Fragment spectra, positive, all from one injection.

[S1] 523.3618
Short, up to 10%: 59.061; 69.070 [C5H9+]; 83.086 [C6H11+]; 95.086 [C7H11+]; 97.065 [C6H9O+]; 99.044 [C5H7O2+]; 123.117 [C9H15+]; 283.263 [C18H35O2+]; 284.267; 381.330
Medium, 10 to 30%: 109.101 [C8H13+]; 123.081; 211.094 [C9H16NaO4+]
Tall, over 30%: 523.360 [precursor]
Annotation?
Best ion formula, uncertain: C28H52NaO7+. Observed at 11.4 min.

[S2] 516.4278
Medium, 10 to 30%: 57.070 [C4H9+]; 71.086 [C5H11+]; 81.070 [C6H9+]; 83.086 [C6H11+]; 97.065 [C6H9O+]; 133.101 [C10H13+]
Tall, over 30%: 95.086 [C7H11+]; 109.101 [C8H13+]; 123.081; 123.117 [C9H15+]; 187.133 [C10H19O3+]; 243.159 [C13H23O4+]; 313.274 [C19H37O3+]; 481.389 [C29H53O5+]
Which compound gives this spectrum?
Best ion formula, uncertain: C29H58NO6+. Observed at 11.5 min.

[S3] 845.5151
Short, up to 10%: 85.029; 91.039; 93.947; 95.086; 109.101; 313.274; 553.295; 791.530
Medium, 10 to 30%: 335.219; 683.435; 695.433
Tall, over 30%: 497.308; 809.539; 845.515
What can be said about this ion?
Precursor loses HCl to 809.539. Low-mass fragments fit 109.101 C8H13+, 95.086 C7H11+, 91.039 C3H7O3+, 85.029 C4H5O2+. No formula scored well. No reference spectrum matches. Observed at 11.5 min.

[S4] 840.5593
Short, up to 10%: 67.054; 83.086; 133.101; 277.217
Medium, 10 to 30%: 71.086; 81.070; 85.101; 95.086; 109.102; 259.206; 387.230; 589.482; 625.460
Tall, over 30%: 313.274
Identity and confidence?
Low-mass fragments fit 133.101 C10H13+, 109.102 C8H13+, 95.086 C7H11+, 85.101 C6H13+, 83.086 C6H11+, 81.070 C6H9+, 71.086 C5H11+, 67.054 C5H7+. No formula scored well. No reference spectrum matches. Observed at 11.5 min.

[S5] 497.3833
Medium, 10 to 30%: 55.054 [C4H7+]; 71.086 [C5H11+]; 81.070 [C6H9+]; 83.086 [C6H11+]; 85.101 [C6H13+]; 95.086 [C7H11+]; 107.086 [C8H11+]; 109.101 [C8H13+]; 135.080 [C9H11O+]
Tall, over 30%: 57.070 [C4H9+]; 97.101 [C7H13+]; 125.096; 203.128 [C10H19O4+]; 497.383 [precursor]
What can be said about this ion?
Best ion formula, uncertain: C29H53O6+. Observed at 11.6 min.

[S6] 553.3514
Medium, 10 to 30%: 113.061 [C6H9O2+]; 121.102; 209.079
Tall, over 30%: 59.061; 69.070 [C5H9+]; 85.076; 87.092; 95.086 [C7H11+]; 97.065 [C6H9O+]; 99.044 [C5H7O2+]; 109.102 [C8H13+]; 123.042; 123.081; 553.352 [precursor]
Annotation?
Best ion formula, uncertain: C29H54KO7+. Observed at 11.6 min.

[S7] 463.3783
Tall, over 30%: 57.070 [C4H9+]; 59.061; 69.070 [C5H9+]; 71.086 [C5H11+]; 83.086 [C6H11+]; 95.086 [C7H11+]; 97.065 [C6H9O+]; 109.101 [C8H13+]; 121.101; 123.081; 123.117 [C9H15+]; 127.075 [C7H11O2+]; 139.075 [C8H11O2+]; 445.364
Identity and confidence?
Best ion formula, uncertain: C29H51O4+. Confidence 0.79. Observed at 11.8 min.

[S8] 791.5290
Short, up to 10%: 57.070 [C4H9+]; 71.085 [C5H11+]; 85.029 [C4H5O2+]; 85.076; 87.948; 91.039 [C3H7O3+]; 95.086 [C7H11+]; 109.101 [C8H13+]; 243.085; 313.273 [C19H37O3+]; 317.209 [C18H30NaO3+]
Medium, 10 to 30%: 497.308 [C25H46NaO8+]; 535.287 [C27H44NaO9+]
Tall, over 30%: 791.528 [precursor]
Best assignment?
Best ion formula, uncertain: C43H76NaO11+. Confidence 0.68. Observed at 12.0 min.

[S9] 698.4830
Short, up to 10%: 57.070 [C4H9+]; 69.070 [C5H9+]; 71.086 [C5H11+]; 81.070 [C6H9+]; 83.086 [C6H11+]; 99.044 [C5H7O2+]; 121.101; 123.117 [C9H15+]
Medium, 10 to 30%: 95.086 [C7H11+]; 97.065 [C6H9O+]; 109.101 [C8H13+]; 123.081
Tall, over 30%: 522.449 [C30H61NNaO4+]; 698.481 [precursor]
Which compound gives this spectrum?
Ion C36H69NNaO10+, likely [M+Na]+ of C36H69NO10; structure open. Another ion of the same compound would help confirm this. Confidence 0.85. Observed at 12.0 min.

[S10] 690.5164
Short, up to 10%: 482.456 [C30H60NO3+]
Medium, 10 to 30%: 60.045 [C2H6NO+]; 81.070 [C6H9+]; 83.086 [C6H11+]; 95.086 [C7H11+]; 97.065 [C6H9O+]; 99.044 [C5H7O2+]; 109.101 [C8H13+]; 123.081; 230.212 [C13H28NO2+]; 266.284 [C18H36N+]
Tall, over 30%: 284.295 [C18H38NO+]; 496.472 [C31H62NO3+]; 514.482 [C31H64NO4+]
Which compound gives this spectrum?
Ion C37H72NO10+, likely [M+H]+ of C37H71NO10; structure open. Likely class: Sphingolipids. Confidence 0.89. Observed at 12.2 min.
Candidates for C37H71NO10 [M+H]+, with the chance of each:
  0.20 CCCCCCCCCCCCCCCC(O)C(COC1OC(C(=O)O)C(O)C(O)C1O)NC(=O)C(O)CCCCCCCCCCC (in silico)
  0.80 not listed

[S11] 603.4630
Short, up to 10%: 81.070 [C6H9+]; 291.195 [C18H27O3+]
Medium, 10 to 30%: 59.061; 85.076; 95.086 [C7H11+]; 109.102 [C8H13+]; 123.081; 133.101 [C10H13+]; 161.096 [C11H13O+]; 245.190 [C17H25O+]; 313.274 [C19H37O3+]; 347.221 [C21H31O4+]
Tall, over 30%: 273.185 [C18H25O2+]; 585.451 [C37H61O5+]
What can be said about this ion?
Best ion formula, uncertain: C37H63O6+. Confidence 0.82. Observed at 12.3 min.

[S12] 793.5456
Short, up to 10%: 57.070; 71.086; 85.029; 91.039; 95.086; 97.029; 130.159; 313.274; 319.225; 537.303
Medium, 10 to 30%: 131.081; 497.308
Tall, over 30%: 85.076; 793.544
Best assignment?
Low-mass fragments fit 131.081 C5H11N2O2+, 85.076 C4H9N2+. No formula scored well. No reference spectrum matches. Observed at 12.4 min.

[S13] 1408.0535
Short, up to 10%: 97.101; 109.101; 254.285; 492.477 [C32H62NO2+]; 686.521
Medium, 10 to 30%: 244.227 [C14H30NO2+]; 266.284 [C18H36N+]; 284.295 [C18H38NO+]
Tall, over 30%: 510.487 [C32H64NO3+]; 528.498
What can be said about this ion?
Best ion formula, uncertain: C76H147N2O20+. Confidence 0.80. Observed at 12.6 min.
Candidates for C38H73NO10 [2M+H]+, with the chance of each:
  0.30 Alpha-Galactouronosylceramide II, CCCCCCCCCCCCCCCC(O)C(COC1OC(C(=O)O)C(O)C(O)C1O)NC(=O)C(O)CCCCCCCCCCCC
  0.70 not listed

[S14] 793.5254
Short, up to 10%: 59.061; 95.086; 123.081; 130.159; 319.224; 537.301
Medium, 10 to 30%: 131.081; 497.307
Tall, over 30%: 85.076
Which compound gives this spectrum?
Low-mass fragments fit 131.081 C5H11N2O2+, 85.076 C4H9N2+. No formula scored well. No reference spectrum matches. Observed at 12.6 min.

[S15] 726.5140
Short, up to 10%: 57.070 [C4H9+]; 69.070 [C5H9+]; 81.070 [C6H9+]; 83.086 [C6H11+]; 95.086 [C7H11+]; 99.044 [C5H7O2+]; 109.102 [C8H13+]; 113.060 [C6H9O2+]; 121.102; 123.117 [C9H15+]
Medium, 10 to 30%: 97.065 [C6H9O+]; 123.081
Tall, over 30%: 550.480 [C32H65NNaO4+]; 726.513 [precursor]
Annotation?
[M+Na]+ of C38H73NO10; a weak lead is Alpha-Galactouronosylceramide II, CCCCCCCCCCCCCCCC(O)C(COC1OC(C(=O)O)C(O)C(O)C1O)NC(=O)C(O)CCCCCCCCCCCC or something close to it. Likely class: Sphingolipids. Another ion of the same compound would help confirm this. Confidence 0.64. Observed at 13.0 min.

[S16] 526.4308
Short, up to 10%: 59.049 [C3H7O+]; 69.070 [C5H9+]; 101.060 [C5H9O2+]; 111.081 [C7H11O+]
Medium, 10 to 30%: 95.086 [C7H11+]; 97.065 [C6H9O+]; 99.044 [C5H7O2+]; 109.101 [C8H13+]; 113.060 [C6H9O2+]; 123.080; 177.112
Tall, over 30%: 89.060; 133.086; 327.201 [C14H31O8+]
Annotation?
Ion C27H60NO8+, likely [M+NH4]+ of C27H56O8; structure open. Likely class: Organooxygen compounds. Confidence 0.89. Observed at 13.5 min.
Candidates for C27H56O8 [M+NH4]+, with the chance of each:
  0.19 CCCCCCCCCCCCCOCCOCCOCCOCCOCCOCCOCCO
  0.10 CCCCCCCCCCCC(C)OCCOCCOCCOCCOCCOCCOCCO (in silico)
  0.71 not listed

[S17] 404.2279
Medium, 10 to 30%: 109.101 [C8H13+]; 111.044 [C6H7O2+]; 121.101; 127.076 [C7H11O2+]
Tall, over 30%: 95.086 [C7H11+]; 97.065 [C6H9O+]; 99.044 [C5H7O2+]; 101.060 [C5H9O2+]; 109.065 [C7H9O+]; 111.081 [C7H11O+]; 113.060 [C6H9O2+]; 115.075 [C6H11O2+]; 123.081; 169.086 [C9H13O3+]
Annotation?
Ion C19H34NO8+, likely [M+NH4]+ of C19H30O8; structure open. Confidence 0.88. Observed at 13.5 min.

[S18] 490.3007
Medium, 10 to 30%: 121.101; 137.096; 139.075 [C8H11O2+]
Tall, over 30%: 95.086 [C7H11+]; 97.065 [C6H9O+]; 99.044 [C5H7O2+]; 101.060 [C5H9O2+]; 109.065 [C7H9O+]; 109.101 [C8H13+]; 111.081 [C7H11O+]; 113.060 [C6H9O2+]; 115.076 [C6H11O2+]; 123.081; 169.086 [C9H13O3+]
What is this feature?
Best ion formula, uncertain: C24H44NO9+. Confidence 0.87. Observed at 13.5 min.

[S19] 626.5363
Medium, 10 to 30%: 69.070 [C5H9+]; 71.086 [C5H11+]; 83.086 [C6H11+]; 97.065 [C6H9O+]; 123.080; 153.127 [C10H17O+]; 353.269 [C21H37O4+]
Tall, over 30%: 57.070 [C4H9+]; 81.070 [C6H9+]; 95.086 [C7H11+]; 109.101 [C8H13+]; 279.232 [C18H31O2+]; 313.273 [C19H37O3+]; 591.498 [C37H67O5+]
Identity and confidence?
Ion C37H72NO6+, likely [M+NH4]+ of C37H68O6; structure open. Likely class: Glycerolipids. Confidence 0.97. Observed at 13.8 min.

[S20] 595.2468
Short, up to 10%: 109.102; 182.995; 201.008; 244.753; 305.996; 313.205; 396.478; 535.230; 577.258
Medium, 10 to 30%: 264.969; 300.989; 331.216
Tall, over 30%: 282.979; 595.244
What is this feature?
Low-mass fragments fit 109.102 C8H13+. No formula scored well. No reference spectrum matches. Observed at 13.9 min.

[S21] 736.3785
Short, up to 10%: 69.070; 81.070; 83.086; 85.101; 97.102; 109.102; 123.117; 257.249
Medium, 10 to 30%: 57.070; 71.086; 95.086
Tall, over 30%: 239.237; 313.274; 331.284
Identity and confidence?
Low-mass fragments fit 109.102 C8H13+, 97.102 C7H13+, 95.086 C7H11+, 85.101 C6H13+, 83.086 C6H11+, 81.070 C6H9+, 71.086 C5H11+, 57.070 C4H9+. Candidate ion formulas, none certain: C34H58NO16+ 0.15. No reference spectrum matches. Observed at 14.0 min.

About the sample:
Listed for the study as a whole: environmental samples, Synechococcus
Mass spectrometer: Q Exactive
Material: Synechococcus algae extract only
Method: positive mode, Q Exactive, MS2 DDA
Study: DOM LCMS Interlab Ring Trial - Lab 2
MassIVE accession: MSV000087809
